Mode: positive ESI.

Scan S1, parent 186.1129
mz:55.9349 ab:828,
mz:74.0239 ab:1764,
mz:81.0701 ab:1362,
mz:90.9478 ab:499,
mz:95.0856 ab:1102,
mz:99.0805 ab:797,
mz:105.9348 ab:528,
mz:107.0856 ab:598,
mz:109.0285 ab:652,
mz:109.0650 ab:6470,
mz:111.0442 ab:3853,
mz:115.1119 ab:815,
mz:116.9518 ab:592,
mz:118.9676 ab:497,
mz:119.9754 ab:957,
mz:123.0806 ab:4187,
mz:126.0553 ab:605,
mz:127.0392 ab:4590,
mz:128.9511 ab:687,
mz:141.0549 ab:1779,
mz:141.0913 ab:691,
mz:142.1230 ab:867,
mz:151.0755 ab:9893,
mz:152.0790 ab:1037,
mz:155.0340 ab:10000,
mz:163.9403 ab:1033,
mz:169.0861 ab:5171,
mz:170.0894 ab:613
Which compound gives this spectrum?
Likely formula C9H12O3 ([M+NH4]+, ion C9H16NO3+). RT = 118 s.
Peak assignments: 169.0861: C9H13O3+ (loss of NH3); 151.0755: C9H11O2+ (loss of H2O + NH3); 141.0913: C8H13O2+ (loss of CH3NO); 141.0549: C7H9O3+ (loss of C2H7N); 127.0392: C6H7O3+ (loss of C3H9N); 123.0806: C8H11O+ (loss of CH5NO2); 115.1119: C7H15O+ (loss of C2HNO2); 111.0442: C6H7O2+ (loss of C3H9NO); 109.0650: C7H9O+ (loss of C2H7NO2); 109.0285: C6H5O2+ (loss of C3H11NO); 107.0856: C8H11+ (loss of CH5NO3); 99.0805: C6H11O+ (loss of C3H5NO2); 95.0856: C7H11+ (loss of C2H5NO3); 81.0701: C6H9+ (loss of C3H7NO3)

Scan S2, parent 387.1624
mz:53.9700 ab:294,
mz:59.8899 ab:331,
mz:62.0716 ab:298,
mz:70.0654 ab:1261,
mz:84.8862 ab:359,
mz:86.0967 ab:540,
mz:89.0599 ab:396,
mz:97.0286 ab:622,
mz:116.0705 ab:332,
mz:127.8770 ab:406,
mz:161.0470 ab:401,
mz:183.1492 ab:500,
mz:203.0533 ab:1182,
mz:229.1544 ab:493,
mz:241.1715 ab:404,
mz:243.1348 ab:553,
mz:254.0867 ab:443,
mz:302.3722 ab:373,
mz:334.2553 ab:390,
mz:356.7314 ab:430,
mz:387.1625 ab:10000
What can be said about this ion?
By mass alone: 116.0705 C5H10NO2+, 97.0286 C5H5O2+, 89.0599 C4H9O2+, 86.0967 C5H12N+, 70.0654 C4H8N+. Often a marker: 89.0599 (polyethylene glycol unit), 86.0967 (leucine or isoleucine immonium), 70.0654 (proline immonium); isomers are possible. RT = 118 s

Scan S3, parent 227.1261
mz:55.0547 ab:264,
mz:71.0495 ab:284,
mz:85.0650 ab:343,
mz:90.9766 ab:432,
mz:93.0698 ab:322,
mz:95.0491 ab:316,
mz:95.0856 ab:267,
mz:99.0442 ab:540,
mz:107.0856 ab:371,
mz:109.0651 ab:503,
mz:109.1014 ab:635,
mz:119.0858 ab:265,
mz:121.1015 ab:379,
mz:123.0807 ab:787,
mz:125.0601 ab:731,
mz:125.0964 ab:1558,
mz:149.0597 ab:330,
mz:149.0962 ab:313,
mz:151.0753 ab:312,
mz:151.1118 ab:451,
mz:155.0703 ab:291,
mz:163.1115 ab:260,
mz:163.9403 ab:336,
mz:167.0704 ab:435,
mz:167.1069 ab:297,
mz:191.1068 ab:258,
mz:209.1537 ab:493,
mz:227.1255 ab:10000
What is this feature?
Ion formula probably C10H20NaO4+. This spectrum alone may not be enough to confirm it. RT = 118 s.
Peak assignments: 227.1255: C10H20NaO4+ (precursor); 167.1069: C10H15O2+ (loss of H5NaO2); 151.1118: C10H15O+ (loss of H5NaO3); 149.0962: C10H13O+ (loss of H7NaO3); 125.0964: C8H13O+ (loss of C2H7NaO3); 125.0601: C7H9O2+ (loss of C3H11NaO2); 123.0807: C8H11O+ (loss of C2H9NaO3); 121.1015: C9H13+ (loss of CH7NaO4); 119.0858: C9H11+ (loss of CH9NaO4); 109.1014: C8H13+ (loss of C2H7NaO4); 109.0651: C7H9O+ (loss of C3H11NaO3); 107.0856: C8H11+ (loss of C2H9NaO4); 99.0442: C5H7O2+ (loss of C5H13NaO2); 95.0856: C7H11+ (loss of C3H9NaO4); 95.0491: C6H7O+ (loss of C4H13NaO3); 93.0698: C7H9+ (loss of C3H11NaO4); 85.0650: C5H9O+ (loss of C5H11NaO3); 71.0495: C4H7O+ (loss of C6H13NaO3); 55.0547: C4H7+ (loss of C6H13NaO4)

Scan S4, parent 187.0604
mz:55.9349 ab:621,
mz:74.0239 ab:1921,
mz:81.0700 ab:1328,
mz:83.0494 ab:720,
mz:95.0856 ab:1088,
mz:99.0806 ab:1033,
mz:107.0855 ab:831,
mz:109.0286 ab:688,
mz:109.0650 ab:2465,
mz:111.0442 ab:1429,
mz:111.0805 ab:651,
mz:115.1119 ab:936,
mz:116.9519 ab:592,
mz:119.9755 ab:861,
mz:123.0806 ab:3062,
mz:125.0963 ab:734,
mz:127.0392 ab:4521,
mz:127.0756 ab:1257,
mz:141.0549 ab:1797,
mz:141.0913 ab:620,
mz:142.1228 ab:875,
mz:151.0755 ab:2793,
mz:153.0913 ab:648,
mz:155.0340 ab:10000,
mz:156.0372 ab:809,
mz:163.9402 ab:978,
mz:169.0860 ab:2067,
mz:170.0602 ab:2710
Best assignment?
Likely formula C8H10O5 ([M+H]+, ion C8H11O5+). RT = 119 s.
Peak assignments: 155.0340: C7H7O4+ (loss of CH4O); 141.0549: C7H9O3+ (loss of CH2O2); 127.0392: C6H7O3+ (loss of C2H4O2); 111.0442: C6H7O2+ (loss of C2H4O3); 109.0650: C7H9O+ (loss of CH2O4); 109.0286: C6H5O2+ (loss of C2H6O3); 99.0806: C6H11O+ (loss of C2O4); 83.0494: C5H7O+ (loss of C3H4O4); 81.0700: C6H9+ (loss of C2H2O5)

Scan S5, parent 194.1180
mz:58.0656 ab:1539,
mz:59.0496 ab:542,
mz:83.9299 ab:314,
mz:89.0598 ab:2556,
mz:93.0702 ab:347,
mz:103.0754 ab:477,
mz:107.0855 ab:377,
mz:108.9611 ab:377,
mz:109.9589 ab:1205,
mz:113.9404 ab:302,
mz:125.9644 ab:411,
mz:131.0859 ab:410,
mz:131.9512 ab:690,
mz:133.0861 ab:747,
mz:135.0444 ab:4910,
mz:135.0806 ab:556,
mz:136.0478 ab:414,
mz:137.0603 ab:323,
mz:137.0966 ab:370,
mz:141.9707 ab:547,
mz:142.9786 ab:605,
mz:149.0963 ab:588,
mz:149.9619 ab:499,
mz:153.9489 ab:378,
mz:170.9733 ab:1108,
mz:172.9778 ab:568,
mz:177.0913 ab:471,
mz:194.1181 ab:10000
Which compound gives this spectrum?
Ion formula probably C11H16NO2+. RT = 120 s.
Structure candidates for C11H16NO2 [M]+, most likely first: (3-carboxyphenyl)methyl-trimethylazanium, C[N+](C)(C)Cc1cccc(C(=O)O)c1, p=29%; (4-carboxyphenyl)methyl-trimethylazanium, C[N+](C)(C)Cc1ccc(C(=O)O)cc1, p=5%; not listed, p=66%
Peak assignments: 194.1181: C11H16NO2+ (precursor); 177.0913: C11H13O2+ (loss of NH3); 149.0963: C10H13O+ (loss of CH3NO); 137.0966: C9H13O+ (loss of C2H3NO); 137.0603: C8H9O2+ (loss of C3H7N); 135.0806: C9H11O+ (loss of C2H5NO); 135.0444: C8H7O2+ (loss of C3H9N); 131.0859: C10H11+ (loss of CH5NO2); 107.0855: C8H11+ (loss of C3H5NO2); 103.0754: C5H11O2+ (loss of C6H5N); 93.0702: C7H9+ (loss of C4H7NO2); 59.0496: C3H7O+ (loss of C8H9NO); 58.0656: C3H8N+ (loss of C8H8O2)

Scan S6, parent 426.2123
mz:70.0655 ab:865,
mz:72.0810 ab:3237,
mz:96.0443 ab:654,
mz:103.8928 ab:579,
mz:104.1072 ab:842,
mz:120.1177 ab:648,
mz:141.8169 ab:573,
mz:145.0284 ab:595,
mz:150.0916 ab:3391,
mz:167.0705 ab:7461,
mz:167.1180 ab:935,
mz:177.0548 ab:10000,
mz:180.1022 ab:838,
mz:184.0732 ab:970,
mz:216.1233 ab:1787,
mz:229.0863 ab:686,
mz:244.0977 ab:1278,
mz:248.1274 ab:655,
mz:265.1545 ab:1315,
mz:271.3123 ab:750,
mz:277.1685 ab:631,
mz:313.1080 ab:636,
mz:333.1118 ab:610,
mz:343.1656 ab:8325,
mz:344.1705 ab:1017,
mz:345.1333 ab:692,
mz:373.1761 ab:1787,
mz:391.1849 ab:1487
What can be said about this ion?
Ion formula probably C21H32NO8+. RT = 121 s.
Peak assignments: 345.1333: C19H21O6+ (loss of C2H11NO2); 313.1080: C18H17O5+ (loss of C3H15NO3); 229.0863: C14H13O3+ (loss of C7H19NO5); 216.1233: C10H18NO4+; 180.1022: C10H14NO2+; 177.0548: C10H9O3+; 167.0705: C9H11O3+; 150.0916: C9H12NO+; 145.0284: C9H5O2+

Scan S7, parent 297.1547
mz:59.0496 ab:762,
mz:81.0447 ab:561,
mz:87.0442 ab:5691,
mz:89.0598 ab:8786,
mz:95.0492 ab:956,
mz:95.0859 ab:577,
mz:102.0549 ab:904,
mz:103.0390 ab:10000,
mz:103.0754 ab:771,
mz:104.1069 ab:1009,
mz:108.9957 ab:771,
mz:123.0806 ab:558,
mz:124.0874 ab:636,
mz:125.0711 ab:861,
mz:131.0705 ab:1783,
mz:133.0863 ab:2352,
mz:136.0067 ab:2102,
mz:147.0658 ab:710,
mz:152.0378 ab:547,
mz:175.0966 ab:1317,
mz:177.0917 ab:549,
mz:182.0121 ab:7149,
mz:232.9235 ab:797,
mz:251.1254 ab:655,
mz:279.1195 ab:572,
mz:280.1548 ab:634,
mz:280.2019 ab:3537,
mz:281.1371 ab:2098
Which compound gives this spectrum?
Likely formula C12H24O8 ([M+H]+, ion C12H25O8+). RT = 122 s.
Peak assignments: 177.0917: C11H13O2+ (loss of CH12O6); 175.0966: C8H15O4+ (loss of C4H10O4); 147.0658: C6H11O4+ (loss of C6H14O4); 133.0863: C6H13O3+ (loss of C6H12O5); 131.0705: C6H11O3+ (loss of C6H14O5); 123.0806: C8H11O+ (loss of C4H14O7); 103.0754: C5H11O2+ (loss of C7H14O6); 103.0390: C4H7O3+ (loss of C8H18O5); 95.0859: C7H11+; 95.0492: C6H7O+; 89.0598: C4H9O2+; 87.0442: C4H7O2+; 59.0496: C3H7O+

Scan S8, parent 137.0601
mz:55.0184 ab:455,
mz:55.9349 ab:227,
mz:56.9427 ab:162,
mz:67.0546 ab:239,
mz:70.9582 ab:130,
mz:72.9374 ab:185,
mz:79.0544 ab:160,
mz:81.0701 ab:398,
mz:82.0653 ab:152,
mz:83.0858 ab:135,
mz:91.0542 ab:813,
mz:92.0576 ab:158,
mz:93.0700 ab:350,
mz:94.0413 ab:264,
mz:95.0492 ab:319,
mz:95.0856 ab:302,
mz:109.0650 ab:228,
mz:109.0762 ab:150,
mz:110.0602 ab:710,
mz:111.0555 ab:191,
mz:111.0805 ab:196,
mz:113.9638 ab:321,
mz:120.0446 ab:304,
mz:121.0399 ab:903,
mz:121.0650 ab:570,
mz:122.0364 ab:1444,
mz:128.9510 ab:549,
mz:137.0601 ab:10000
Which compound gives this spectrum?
Ion formula C8H9O2+; adduct and structure open. RT = 124 s

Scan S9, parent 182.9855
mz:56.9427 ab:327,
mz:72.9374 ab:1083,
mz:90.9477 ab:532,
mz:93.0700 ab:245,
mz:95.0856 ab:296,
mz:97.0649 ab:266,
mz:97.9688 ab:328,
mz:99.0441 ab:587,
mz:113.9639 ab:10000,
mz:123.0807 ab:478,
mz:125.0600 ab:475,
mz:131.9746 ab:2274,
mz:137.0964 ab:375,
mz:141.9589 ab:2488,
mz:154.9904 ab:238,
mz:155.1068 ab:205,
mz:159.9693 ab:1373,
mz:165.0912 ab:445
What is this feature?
Reads as inorganic or metal-containing ion. RT = 124 s

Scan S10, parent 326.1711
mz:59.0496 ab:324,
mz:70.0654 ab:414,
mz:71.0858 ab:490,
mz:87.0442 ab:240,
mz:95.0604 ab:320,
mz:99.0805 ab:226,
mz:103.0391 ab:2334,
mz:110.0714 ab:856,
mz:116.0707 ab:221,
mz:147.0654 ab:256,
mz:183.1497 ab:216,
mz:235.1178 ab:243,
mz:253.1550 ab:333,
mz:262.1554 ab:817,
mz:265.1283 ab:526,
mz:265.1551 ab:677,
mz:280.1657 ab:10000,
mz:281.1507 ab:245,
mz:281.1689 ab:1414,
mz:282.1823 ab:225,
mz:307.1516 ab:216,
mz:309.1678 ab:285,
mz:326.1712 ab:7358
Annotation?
Likely formula C15H23N3O5 ([M+H]+, ion C15H24N3O5+). A better scan would help confirm this. RT = 124 s.
Structure candidates for C15H23N3O5 [M+H]+, most likely first: O=C(O)CCCCCCCC(=O)NC(Cc1cnc[nH]1)C(=O)O (in silico), p=14%; not listed, p=86%
Peak assignments: 326.1712: C15H24N3O5+ (precursor); 280.1657: C14H22N3O3+ (loss of CH2O2); 265.1551: C14H21N2O3+ (loss of CH3NO2); 262.1554: C14H20N3O2+ (loss of CH2O2 + H2O); 110.0714: C5H8N3+; 103.0391: C4H7O3+; 71.0858: C5H11+; 70.0654: C4H8N+

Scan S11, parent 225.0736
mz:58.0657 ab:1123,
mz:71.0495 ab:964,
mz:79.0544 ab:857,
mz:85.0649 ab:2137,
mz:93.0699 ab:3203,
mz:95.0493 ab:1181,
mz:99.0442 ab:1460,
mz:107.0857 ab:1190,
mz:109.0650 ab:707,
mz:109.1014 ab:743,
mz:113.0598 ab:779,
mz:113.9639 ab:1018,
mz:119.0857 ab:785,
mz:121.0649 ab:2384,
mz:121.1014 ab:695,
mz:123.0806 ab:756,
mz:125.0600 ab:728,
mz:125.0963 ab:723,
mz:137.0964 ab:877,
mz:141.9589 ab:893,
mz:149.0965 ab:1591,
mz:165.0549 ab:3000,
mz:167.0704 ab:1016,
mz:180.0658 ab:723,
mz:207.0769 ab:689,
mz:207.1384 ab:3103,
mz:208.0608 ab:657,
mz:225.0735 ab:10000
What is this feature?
Likely formula C9H14O5 ([M+Na]+, ion C9H14NaO5+). RT = 125 s.
Peak assignments: 225.0735: C9H14NaO5+ (precursor); 167.0704: C9H11O3+ (loss of H3NaO2); 165.0549: C9H9O3+ (loss of H5NaO2); 125.0600: C7H9O2+ (loss of C2H5NaO3); 123.0806: C8H11O+ (loss of CH3NaO4); 121.0649: C8H9O+ (loss of CH5NaO4); 113.0598: C6H9O2+ (loss of C3H5NaO3); 109.0650: C7H9O+ (loss of C2H5NaO4); 107.0857: C8H11+ (loss of CH3NaO5); 99.0442: C5H7O2+ (loss of C4H7NaO3); 95.0493: C6H7O+ (loss of C3H7NaO4); 93.0699: C7H9+ (loss of C2H5NaO5); 85.0649: C5H9O+ (loss of C4H5NaO4); 79.0544: C6H7+ (loss of C3H7NaO5); 71.0495: C4H7O+ (loss of C5H7NaO4)

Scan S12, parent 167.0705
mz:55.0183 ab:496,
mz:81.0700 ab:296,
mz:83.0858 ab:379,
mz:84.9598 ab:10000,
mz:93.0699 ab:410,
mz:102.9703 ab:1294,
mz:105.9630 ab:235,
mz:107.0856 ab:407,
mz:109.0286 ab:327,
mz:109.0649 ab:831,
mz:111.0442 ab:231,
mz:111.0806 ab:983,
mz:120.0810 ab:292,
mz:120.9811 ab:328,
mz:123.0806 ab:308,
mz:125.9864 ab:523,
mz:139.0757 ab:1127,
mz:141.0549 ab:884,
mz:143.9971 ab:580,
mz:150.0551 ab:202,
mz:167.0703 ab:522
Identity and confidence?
Ion formula C9H11O3+; adduct and structure open. Much of the strong signal is not assigned to this ion. RT = 126 s

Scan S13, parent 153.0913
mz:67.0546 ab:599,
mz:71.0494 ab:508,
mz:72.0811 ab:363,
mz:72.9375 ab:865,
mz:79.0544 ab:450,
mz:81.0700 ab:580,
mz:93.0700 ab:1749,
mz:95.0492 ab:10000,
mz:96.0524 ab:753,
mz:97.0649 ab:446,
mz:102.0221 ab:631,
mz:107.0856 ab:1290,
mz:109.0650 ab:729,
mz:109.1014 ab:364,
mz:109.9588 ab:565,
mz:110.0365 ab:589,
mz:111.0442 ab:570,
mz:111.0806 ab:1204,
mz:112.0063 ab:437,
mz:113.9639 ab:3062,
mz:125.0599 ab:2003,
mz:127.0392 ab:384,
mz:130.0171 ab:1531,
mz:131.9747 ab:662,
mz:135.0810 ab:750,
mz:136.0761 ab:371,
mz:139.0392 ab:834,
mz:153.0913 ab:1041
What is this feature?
Likely formula C9H12O2 ([M+H]+, ion C9H13O2+). RT = 126 s.
Peak assignments: 153.0913: C9H13O2+ (precursor); 135.0810: C9H11O+ (loss of H2O); 125.0599: C7H9O2+ (loss of C2H4); 111.0806: C7H11O+ (loss of C2H2O); 111.0442: C6H7O2+ (loss of C3H6); 109.0650: C7H9O+ (loss of C2H4O); 107.0856: C8H11+ (loss of CH2O2); 97.0649: C6H9O+ (loss of C3H4O); 95.0492: C6H7O+ (loss of C3H6O); 93.0700: C7H9+ (loss of C2H4O2); 81.0700: C6H9+ (loss of C3H4O2); 79.0544: C6H7+ (loss of C3H6O2); 71.0494: C4H7O+ (loss of C5H6O); 67.0546: C5H7+ (loss of C4H6O2)

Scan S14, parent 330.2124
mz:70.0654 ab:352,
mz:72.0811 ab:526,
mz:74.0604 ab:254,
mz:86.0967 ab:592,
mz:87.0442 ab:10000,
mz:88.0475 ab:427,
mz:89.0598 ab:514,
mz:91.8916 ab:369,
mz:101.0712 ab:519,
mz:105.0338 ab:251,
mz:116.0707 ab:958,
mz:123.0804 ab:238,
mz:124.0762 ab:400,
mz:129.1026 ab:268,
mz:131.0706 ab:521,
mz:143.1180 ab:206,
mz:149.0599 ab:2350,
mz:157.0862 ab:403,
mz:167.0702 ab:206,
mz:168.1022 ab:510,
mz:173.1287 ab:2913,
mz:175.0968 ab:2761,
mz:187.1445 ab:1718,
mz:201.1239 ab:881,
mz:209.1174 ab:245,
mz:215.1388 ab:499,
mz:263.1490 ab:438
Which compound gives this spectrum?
Ion formula probably C14H28N5O4+. This spectrum alone may not be enough to confirm it. RT = 129 s.
Peak assignments: 215.1388: C10H19N2O3+ (loss of C4H9N3O); 201.1239: C9H17N2O3+ (loss of C5H11N3O); 187.1445: C9H19N2O2+ (loss of C5H9N3O2); 175.0968: C8H15O4+ (loss of C6H13N5); 173.1287: C8H17N2O2+ (loss of C6H11N3O2); 168.1022: C9H14NO2+ (loss of C5H14N4O2); 157.0862: C8H13O3+ (loss of C6H15N5O); 149.0599: C9H9O2+ (loss of C5H19N5O2); 131.0706: C6H11O3+ (loss of C8H17N5O); 124.0762: C7H10NO+; 116.0707: C5H10NO2+; 101.0712: C4H9N2O+; 87.0442: C4H7O2+; 86.0967: C5H12N+; 72.0811: C4H10N+

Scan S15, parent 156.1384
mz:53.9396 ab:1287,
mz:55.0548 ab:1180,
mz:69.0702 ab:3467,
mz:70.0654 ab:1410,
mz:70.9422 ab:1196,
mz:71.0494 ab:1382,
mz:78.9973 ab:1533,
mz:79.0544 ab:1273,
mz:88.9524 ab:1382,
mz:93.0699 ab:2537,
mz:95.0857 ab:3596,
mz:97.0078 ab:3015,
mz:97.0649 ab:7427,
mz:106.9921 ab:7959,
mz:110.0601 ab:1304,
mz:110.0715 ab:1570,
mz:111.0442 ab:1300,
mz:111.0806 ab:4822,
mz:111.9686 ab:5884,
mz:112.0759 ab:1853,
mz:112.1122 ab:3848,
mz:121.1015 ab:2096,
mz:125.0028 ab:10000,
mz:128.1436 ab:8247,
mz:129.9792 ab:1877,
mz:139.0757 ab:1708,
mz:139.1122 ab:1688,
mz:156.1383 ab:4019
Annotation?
Ion formula C9H18NO+; adduct and structure open. RT = 130 s.
Peak assignments: 156.1383: C9H18NO+ (precursor); 139.1122: C9H15O+ (loss of NH3); 128.1436: C8H18N+ (loss of CO); 121.1015: C9H13+ (loss of H2O + NH3); 112.1122: C7H14N+ (loss of C2H4O); 112.0759: C6H10NO+ (loss of C3H8); 111.0806: C7H11O+ (loss of C2H7N); 97.0649: C6H9O+ (loss of C3H9N); 95.0857: C7H11+ (loss of C2H7NO); 93.0699: C7H9+ (loss of C2H9NO); 79.0544: C6H7+ (loss of C3H11NO); 71.0494: C4H7O+ (loss of C5H11N); 70.0654: C4H8N+ (loss of C5H10O); 69.0702: C5H9+ (loss of C4H9NO); 55.0548: C4H7+ (loss of C5H11NO)

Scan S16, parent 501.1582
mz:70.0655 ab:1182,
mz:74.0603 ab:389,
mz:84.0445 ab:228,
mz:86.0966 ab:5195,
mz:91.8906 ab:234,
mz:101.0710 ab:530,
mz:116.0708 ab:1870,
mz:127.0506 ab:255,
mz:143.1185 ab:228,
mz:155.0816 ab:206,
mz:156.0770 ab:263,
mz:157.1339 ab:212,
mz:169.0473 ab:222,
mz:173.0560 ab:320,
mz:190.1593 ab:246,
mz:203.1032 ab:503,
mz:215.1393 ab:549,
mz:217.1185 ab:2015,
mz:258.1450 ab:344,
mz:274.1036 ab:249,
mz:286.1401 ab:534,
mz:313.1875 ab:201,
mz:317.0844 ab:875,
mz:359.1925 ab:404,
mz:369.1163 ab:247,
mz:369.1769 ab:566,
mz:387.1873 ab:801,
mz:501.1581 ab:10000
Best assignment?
By mass alone: 173.0560 C6H9N2O4+, 156.0770 C6H10N3O2+, 116.0708 C5H10NO2+, 101.0710 C4H9N2O+, 86.0966 C5H12N+, 74.0603 C3H8NO+, 70.0655 C4H8N+. Often a marker: 86.0966 (leucine or isoleucine immonium), 70.0655 (proline immonium); isomers are possible. RT = 130 s

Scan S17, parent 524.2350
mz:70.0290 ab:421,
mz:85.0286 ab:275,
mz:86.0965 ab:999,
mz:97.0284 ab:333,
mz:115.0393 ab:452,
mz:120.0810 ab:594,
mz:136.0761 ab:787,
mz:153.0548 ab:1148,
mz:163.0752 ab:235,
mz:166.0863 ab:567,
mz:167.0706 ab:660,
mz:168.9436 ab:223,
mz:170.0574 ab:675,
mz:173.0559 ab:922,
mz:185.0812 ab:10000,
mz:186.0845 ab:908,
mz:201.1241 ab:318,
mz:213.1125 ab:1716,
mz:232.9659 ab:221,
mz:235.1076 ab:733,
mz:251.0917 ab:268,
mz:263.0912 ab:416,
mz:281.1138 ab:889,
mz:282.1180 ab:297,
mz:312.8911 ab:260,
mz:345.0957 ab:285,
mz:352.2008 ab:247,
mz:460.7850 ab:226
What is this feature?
Likely formula C22H34O13 ([M+NH4]+, ion C22H38NO13+). A better scan would help confirm this. RT = 131 s.
Peak assignments: 263.0912: C14H15O5+; 213.1125: C11H17O4+; 185.0812: C9H13O4+; 167.0706: C9H11O3+; 166.0863: C9H12NO2+; 153.0548: C8H9O3+; 115.0393: C5H7O3+

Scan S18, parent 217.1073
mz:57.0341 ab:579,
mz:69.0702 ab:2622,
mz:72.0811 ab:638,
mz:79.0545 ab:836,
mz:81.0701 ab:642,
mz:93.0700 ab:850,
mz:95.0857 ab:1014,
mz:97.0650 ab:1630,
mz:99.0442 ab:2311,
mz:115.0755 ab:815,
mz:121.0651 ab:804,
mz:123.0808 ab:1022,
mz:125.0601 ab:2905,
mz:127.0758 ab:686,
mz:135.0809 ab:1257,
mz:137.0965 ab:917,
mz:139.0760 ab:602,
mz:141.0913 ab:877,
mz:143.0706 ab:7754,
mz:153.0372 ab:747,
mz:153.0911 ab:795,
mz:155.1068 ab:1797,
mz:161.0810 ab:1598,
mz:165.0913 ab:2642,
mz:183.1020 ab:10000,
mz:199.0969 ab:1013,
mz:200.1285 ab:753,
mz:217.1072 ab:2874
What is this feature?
Ion formula C10H17O5+; adduct and structure open. RT = 132 s.
Peak assignments: 217.1072: C10H17O5+ (precursor); 199.0969: C10H15O4+ (loss of H2O); 161.0810: C7H13O4+ (loss of C3H4O); 155.1068: C9H15O2+ (loss of CH2O3); 153.0911: C9H13O2+ (loss of CH2O2 + H2O); 143.0706: C7H11O3+ (loss of C3H6O2); 141.0913: C8H13O2+ (loss of C2H4O3); 139.0760: C8H11O2+ (loss of C2H6O3); 137.0965: C9H13O+ (loss of CH4O4); 135.0809: C9H11O+ (loss of CH6O4); 127.0758: C7H11O2+ (loss of C3H6O3); 125.0601: C7H9O2+ (loss of C3H8O3); 123.0808: C8H11O+ (loss of C2H6O4); 121.0651: C8H9O+ (loss of C2H8O4); 115.0755: C6H11O2+ (loss of C4H6O3); 99.0442: C5H7O2+ (loss of C5H10O3); 97.0650: C6H9O+ (loss of C4H8O4); 95.0857: C7H11+ (loss of C3H6O5); 93.0700: C7H9+ (loss of C3H8O5); 81.0701: C6H9+ (loss of C4H8O5); 79.0545: C6H7+ (loss of C4H10O5); 69.0702: C5H9+ (loss of C5H8O5); 57.0341: C3H5O+ (loss of C7H12O4)

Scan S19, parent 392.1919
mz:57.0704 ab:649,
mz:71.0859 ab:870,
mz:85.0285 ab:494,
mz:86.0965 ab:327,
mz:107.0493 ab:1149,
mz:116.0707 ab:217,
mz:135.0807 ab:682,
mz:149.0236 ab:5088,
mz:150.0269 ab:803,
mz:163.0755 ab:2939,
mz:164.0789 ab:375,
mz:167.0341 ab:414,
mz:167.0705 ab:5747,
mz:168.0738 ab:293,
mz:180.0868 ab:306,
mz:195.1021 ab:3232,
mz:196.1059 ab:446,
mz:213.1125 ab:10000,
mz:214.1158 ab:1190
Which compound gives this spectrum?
[M+NH4]+ of C17H26O9; a weak lead is Dihydrosyringin, COc1cc(CCCO)cc(OC)c1OC1OC(CO)C(O)C(O)C1O or something close to it. RT = 133 s.
Structure candidates for C17H26O9 [M+NH4]+, most likely first: Dihydrosyringin, COc1cc(CCCO)cc(OC)c1OC1OC(CO)C(O)C(O)C1O, p=62%; not listed, p=38%
Peak assignments: 213.1125: C11H17O4+ (loss of C6H13NO5); 195.1021: C11H15O3+ (loss of C6H15NO6); 167.0705: C9H11O3+; 167.0341: C8H7O4+; 163.0755: C10H11O2+; 149.0236: C8H5O3+; 135.0807: C9H11O+; 107.0493: C7H7O+; 85.0285: C4H5O2+; 71.0859: C5H11+; 57.0704: C4H9+

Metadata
Sample origin: Homo sapiens
Acquired on: Q Exactive
Study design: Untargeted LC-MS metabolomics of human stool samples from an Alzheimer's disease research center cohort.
Material: stool
Project: U19 Stanford ADRC Samples
Tags: metabolomics, stool samples
